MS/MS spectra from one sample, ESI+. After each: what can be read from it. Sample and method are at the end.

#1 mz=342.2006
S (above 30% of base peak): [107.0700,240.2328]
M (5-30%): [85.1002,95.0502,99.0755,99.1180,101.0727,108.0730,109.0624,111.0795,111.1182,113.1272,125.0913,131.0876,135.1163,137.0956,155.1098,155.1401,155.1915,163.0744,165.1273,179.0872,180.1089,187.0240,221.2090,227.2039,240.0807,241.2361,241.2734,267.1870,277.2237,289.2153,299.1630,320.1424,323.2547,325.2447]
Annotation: Fragments with one fitting formula: 135.1163 C10H15+, 107.0700 C4H11O3+, 85.1002 C6H13+. Formula: undetermined. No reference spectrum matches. RT = 5.1 min

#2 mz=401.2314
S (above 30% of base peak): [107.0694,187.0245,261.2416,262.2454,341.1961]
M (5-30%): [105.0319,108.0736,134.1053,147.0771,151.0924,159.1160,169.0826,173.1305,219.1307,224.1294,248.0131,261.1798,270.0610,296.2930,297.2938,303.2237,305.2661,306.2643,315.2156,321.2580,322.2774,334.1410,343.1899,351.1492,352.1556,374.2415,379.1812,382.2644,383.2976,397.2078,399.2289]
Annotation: Tentative composition C24H33O5+. A better scan would help confirm this. Much of the strong signal is not assigned to this ion. RT = 5.3 min

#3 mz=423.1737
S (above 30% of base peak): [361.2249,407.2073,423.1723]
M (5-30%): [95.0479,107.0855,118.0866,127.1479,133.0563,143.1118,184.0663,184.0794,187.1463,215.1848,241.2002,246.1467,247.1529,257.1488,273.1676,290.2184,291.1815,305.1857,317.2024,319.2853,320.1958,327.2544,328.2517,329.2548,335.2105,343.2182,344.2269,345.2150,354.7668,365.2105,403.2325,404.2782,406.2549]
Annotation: Neutral losses: SO3 to 343.2182. Fragments with one fitting formula: 127.1479 C9H19+, 118.0866 C5H12NO2+, 107.0855 C8H11+. Formula: undetermined. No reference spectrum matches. RT = 5.6 min

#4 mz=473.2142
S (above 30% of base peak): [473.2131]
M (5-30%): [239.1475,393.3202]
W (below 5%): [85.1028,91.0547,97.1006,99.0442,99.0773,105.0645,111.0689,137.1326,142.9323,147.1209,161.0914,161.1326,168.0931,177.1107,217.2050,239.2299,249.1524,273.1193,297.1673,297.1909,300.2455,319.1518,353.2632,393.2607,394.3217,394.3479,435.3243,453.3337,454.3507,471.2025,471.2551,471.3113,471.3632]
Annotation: Fragments with one fitting formula: 161.1326 C12H17+, 137.1326 C10H17+, 105.0645 C3H9N2O2+, 97.1006 C7H13+, 91.0547 C7H7+. Formula: undetermined. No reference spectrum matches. RT = 5.6 min

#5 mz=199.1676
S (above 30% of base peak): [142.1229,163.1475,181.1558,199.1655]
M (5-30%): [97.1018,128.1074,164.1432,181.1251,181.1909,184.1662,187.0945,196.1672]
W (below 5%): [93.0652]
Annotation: Neutral losses: H2O to 181.1558. Fragments with one fitting formula: 142.1229 C8H16NO+, 128.1074 C7H14NO+. Formula: undetermined. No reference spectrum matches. RT = 5.8 min

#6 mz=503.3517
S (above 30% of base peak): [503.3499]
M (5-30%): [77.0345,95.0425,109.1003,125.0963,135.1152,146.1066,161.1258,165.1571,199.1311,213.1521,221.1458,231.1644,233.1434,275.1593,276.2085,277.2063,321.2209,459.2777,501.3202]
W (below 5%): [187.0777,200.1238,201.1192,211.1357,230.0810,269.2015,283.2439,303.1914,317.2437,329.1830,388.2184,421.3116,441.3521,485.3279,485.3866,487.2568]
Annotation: Tentative composition C25H52NaO8+. This ion alone may not settle the call. RT = 6.1 min

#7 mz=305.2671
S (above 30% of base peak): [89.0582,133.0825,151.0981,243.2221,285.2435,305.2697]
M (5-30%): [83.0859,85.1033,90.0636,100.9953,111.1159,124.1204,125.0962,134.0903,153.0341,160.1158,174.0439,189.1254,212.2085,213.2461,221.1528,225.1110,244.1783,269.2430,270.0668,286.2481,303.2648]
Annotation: Ion C17H37O4+, likely [M+H]+ of C17H36O4; structure open. Much of the strong signal is not assigned to this ion. RT = 6.3 min

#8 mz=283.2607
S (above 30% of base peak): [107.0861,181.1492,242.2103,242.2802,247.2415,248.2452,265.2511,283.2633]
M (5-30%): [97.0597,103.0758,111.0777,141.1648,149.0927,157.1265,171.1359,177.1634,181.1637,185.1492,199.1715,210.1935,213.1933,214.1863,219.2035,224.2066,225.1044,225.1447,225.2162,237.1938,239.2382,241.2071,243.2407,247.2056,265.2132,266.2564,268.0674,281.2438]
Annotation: Tentative composition C18H35O2+. Much of the strong signal is not assigned to this ion. RT = 6.4 min

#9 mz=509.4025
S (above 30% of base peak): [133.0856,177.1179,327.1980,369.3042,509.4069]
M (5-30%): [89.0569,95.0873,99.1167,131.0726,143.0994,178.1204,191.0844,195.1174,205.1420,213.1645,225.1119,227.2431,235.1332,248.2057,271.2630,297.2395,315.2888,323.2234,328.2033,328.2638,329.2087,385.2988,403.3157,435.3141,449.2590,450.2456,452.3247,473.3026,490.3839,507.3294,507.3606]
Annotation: Tentative composition C27H57O8+. A better scan would help confirm this. Confidence 0.85. RT = 6.7 min.
Annotated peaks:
- 509.4069 = C27H57O8+ (precursor)
- 327.1980 = C14H31O8+
- 315.2888 = C19H39O3+
- 271.2630 = C17H35O2+
- 235.1332 = C14H19O3+
- 225.1119 = C12H17O4+
- 213.1645 = C16H21+
- 205.1420 = C10H21O4+
- 195.1174 = C15H15+
- 99.1167 = C7H15+
Chance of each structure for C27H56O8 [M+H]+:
- 10% CCCCCCCOCCOCCOCCOCCOCCOCCOCCOCCCCCC
- 6% CCCCCCCCC(CCCC)OCCOCCOCCOCCOCCOCCOCCO
- 6% CCCCCCCCOCCOCCOCCOCCOCCOCCOCCOCCCCC
- 6% CCCCCCCCCCCCC(COCCOCCOCCOCCOCCOCCO)OC
- 6% CCCCCCCC(CCCCC)OCCOCCOCCOCCOCCOCCOCCO
- 66% other

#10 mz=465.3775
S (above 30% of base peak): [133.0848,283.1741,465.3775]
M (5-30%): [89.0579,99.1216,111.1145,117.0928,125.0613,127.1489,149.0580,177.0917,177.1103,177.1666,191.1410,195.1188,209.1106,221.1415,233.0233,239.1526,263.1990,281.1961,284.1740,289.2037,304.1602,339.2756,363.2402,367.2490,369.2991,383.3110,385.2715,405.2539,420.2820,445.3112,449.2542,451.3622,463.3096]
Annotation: Tentative composition C25H53O7+. Confidence 0.87. RT = 6.7 min.
Annotated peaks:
- 465.3775 = C25H53O7+ (precursor)
- 451.3622 = C24H51O7+ loss of CH2
- 369.2991 = C22H41O4+ loss of C3H12O3
- 283.1741 = C12H27O7+
- 281.1961 = C13H29O6+
- 191.1410 = C13H19O+
- 177.0917 = C11H13O2+
- 149.0580 = C9H9O2+
- 127.1489 = C9H19+
Chance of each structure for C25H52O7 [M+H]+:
- 14% CCCCCCCCC(CCCC)OCCOCCOCCOCCOCCOCCO
- 11% CCCCCCCCCCCCCOCCOCCOCCOCCOCCOCCO
- 10% CCCCCCCC(CCCCC)OCCOCCOCCOCCOCCOCCO
- 8% CCCCCCCOCCOCCOCCOCCOCCOCCOCCCCCC
- 7% CCCCCCCCOCCOCCOCCOCCOCCOCCOCCCCC
- 50% other

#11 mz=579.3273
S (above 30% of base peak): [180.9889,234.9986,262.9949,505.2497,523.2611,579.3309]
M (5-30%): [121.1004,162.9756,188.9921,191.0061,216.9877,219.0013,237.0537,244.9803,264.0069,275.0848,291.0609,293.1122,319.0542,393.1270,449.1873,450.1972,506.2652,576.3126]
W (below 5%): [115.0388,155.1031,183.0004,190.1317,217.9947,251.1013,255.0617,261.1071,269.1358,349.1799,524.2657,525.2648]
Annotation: Tentative composition C28H52O10P+. Confidence 0.67. RT = 7.5 min.
Annotated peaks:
- 579.3309 = C28H52O10P+ (precursor)
- 523.2611 = C24H44O10P+ loss of C4H8
- 393.1270 = C16H26O9P+
- 293.1122 = C12H22O6P+
- 291.0609 = C11H16O7P+
- 269.1358 = C14H21O5+
- 261.1071 = C8H22O7P+
- 255.0617 = C8H16O7P+
- 237.0537 = C15H9O3+
- 234.9986 = C7H8O7P+
- 216.9877 = C7H6O6P+
- 180.9889 = C4H6O6P+
- 121.1004 = C9H13+
- 115.0388 = C5H7O3+

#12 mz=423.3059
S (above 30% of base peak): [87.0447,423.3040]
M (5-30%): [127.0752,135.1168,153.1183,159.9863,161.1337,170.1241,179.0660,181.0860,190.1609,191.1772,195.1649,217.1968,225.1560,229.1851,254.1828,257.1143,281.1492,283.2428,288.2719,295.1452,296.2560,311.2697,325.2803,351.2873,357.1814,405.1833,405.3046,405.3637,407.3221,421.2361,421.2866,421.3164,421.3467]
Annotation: Fragments with one fitting formula: 135.1168 C10H15+, 87.0447 C4H7O2+. Formula: undetermined. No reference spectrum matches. RT = 7.8 min

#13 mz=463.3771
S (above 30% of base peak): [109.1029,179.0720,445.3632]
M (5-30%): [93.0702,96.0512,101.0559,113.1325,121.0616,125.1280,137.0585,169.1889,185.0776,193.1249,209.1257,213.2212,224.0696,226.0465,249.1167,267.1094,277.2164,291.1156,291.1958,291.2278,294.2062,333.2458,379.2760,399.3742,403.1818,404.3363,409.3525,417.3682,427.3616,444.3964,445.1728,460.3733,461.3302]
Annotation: Tentative composition C29H51O4+. Much of the strong signal is not assigned to this ion. RT = 8.0 min

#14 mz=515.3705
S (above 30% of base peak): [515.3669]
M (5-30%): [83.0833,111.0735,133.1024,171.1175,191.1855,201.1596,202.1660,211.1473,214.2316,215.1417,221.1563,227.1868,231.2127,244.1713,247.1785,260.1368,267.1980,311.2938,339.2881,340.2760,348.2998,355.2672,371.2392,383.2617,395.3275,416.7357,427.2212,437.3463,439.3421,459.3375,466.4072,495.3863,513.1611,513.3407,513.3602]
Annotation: Tentative composition C32H51O5+. A better scan would help confirm this. Much of the strong signal is not assigned to this ion. RT = 8.0 min

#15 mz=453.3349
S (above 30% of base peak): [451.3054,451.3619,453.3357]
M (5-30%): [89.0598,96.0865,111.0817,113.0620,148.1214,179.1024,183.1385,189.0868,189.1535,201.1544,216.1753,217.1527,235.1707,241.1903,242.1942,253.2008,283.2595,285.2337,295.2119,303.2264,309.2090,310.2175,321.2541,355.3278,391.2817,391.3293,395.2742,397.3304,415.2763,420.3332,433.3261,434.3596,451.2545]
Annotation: Ion formula C30H45O3+; adduct and structure open. A better scan would help confirm this. Much of the strong signal is not assigned to this ion. RT = 8.1 min

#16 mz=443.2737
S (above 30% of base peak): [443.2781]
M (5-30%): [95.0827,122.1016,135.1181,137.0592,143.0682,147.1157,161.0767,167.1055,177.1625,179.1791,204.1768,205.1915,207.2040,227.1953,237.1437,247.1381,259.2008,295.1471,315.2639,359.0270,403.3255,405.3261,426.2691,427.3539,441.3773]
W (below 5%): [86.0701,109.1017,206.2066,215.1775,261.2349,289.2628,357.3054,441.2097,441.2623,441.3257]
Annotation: Fragments with one fitting formula: 109.1017 C8H13+, 86.0701 C3H8N3+. Formula: undetermined. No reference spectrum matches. RT = 8.3 min

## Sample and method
Organism or sample type: Homo sapiens
Instrument: maXis
Study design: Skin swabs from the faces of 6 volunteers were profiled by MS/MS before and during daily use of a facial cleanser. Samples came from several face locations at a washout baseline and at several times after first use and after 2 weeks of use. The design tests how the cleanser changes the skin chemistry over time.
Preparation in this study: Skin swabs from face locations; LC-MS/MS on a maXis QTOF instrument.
Time: day 1, 0 hours after first use
Material: facial skin swab
Treatment: Colgate facial cleanser
Project: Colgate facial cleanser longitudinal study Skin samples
Keywords: Facial cleanser, skin, temporal
